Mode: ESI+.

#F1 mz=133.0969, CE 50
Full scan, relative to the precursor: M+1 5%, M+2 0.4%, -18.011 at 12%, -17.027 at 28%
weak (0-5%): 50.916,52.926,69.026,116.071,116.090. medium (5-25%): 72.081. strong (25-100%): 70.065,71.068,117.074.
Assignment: Ion C5H13N2O2+, likely [M+H]+ of C5H12N2O2; structure open. Much of the strong signal is not assigned to this ion. Elutes at 823 s.

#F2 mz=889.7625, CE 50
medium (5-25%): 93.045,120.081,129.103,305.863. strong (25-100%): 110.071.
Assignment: Small ions: 110.071 C5H8N3+, 93.045 C5H5N2+. The spectrum may be mixed. Elutes at 823 s.

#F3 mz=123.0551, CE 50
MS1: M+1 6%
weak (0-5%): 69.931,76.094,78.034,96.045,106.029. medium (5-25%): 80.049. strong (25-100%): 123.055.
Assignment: [M+H]+ of C6H6N2O; best candidate, uncertain: Nicotinamide, NC(=O)c1cccnc1. Class: Pyridines and derivatives. Elutes at 824 s.
Possible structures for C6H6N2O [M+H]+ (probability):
Nicotinamide, NC(=O)c1cccnc1 (70%)
not listed (30%)
Assigned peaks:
123.055: C6H7N2O+ (precursor)
106.029: C6H4NO+ (loss of NH3)
96.045: C5H6NO+ (loss of HCN)
80.049: C5H6N+ (loss of HNCO)
78.034: C5H4N+ (loss of CH3NO)

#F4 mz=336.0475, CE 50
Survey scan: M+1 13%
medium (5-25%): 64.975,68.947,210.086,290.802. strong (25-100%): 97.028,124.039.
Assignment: Likely nicotinate mononucleotide, O=C([O-])c1ccc[n+](C2OC(COP(=O)(O)O)C(O)C2O)c1 (C11H14NO9P, [M+H]+). Elutes at 824 s.
Possible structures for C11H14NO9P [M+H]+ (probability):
nicotinate mononucleotide, O=C([O-])c1ccc[n+](C2OC(COP(=O)(O)O)C(O)C2O)c1 (83%)
not listed (17%)
Assigned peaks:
124.039: C6H6NO2+
97.028: C5H5O2+

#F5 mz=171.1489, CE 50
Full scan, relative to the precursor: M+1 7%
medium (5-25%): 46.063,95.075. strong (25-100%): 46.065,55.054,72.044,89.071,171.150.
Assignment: Likely 3-Cyclohexyl-1,1-dimethylurea, CN(C)C(=O)NC1CCCCC1 (C9H18N2O, [M+H]+). Elutes at 824 s.
Possible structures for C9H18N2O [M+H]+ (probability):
3-Cyclohexyl-1,1-dimethylurea, CN(C)C(=O)NC1CCCCC1 (86%)
not listed (14%)
Assigned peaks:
171.150: C9H19N2O+ (precursor)
89.071: C3H9N2O+ (loss of C6H10)
72.044: C3H6NO+ (loss of C6H13N)
55.054: C4H7+ (loss of C5H12N2O)
46.065: C2H8N+ (loss of C7H11NO)

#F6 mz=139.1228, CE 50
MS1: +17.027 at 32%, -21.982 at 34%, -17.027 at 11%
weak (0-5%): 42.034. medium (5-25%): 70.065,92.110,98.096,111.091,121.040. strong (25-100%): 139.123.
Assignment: Composition C8H15N2+; not identified further. Elutes at 824 s.
Assigned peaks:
139.123: C8H15N2+ (precursor)
111.091: C6H11N2+ (loss of C2H4)
98.096: C6H12N+ (loss of C2H3N)
70.065: C4H8N+ (loss of C4H7N)
42.034: C2H4N+ (loss of C6H11N)

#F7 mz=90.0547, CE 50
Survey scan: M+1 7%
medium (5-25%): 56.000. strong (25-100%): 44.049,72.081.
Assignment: Ion C3H8NO2+, likely [M+H]+ of C3H7NO2; structure open. Elutes at 824 s.
Possible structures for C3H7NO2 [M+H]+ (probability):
beta-Alanine, NCCC(=O)O (14%)
Alanine, CC(N)C(=O)O (4%)
Sarcosine, CNCC(=O)O (4%)
not listed (78%)
Assigned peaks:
44.049: C2H6N+ (loss of CH2O2)

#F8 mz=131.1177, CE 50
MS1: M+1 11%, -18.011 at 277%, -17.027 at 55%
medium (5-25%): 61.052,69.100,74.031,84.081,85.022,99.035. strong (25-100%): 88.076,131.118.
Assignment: Best ion formula, uncertain: C6H15N2O+. Elutes at 824 s.
Possible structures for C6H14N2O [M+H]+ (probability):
1-Piperazineethanol, OCCN1CCNCC1 (11%)
not listed (89%)
Assigned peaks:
131.118: C6H15N2O+ (precursor)
88.076: C4H10NO+ (loss of C2H5N)
84.081: C5H10N+ (loss of CH5NO)

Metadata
Instrument: Thermo Orbitrap Exploris 240
Sample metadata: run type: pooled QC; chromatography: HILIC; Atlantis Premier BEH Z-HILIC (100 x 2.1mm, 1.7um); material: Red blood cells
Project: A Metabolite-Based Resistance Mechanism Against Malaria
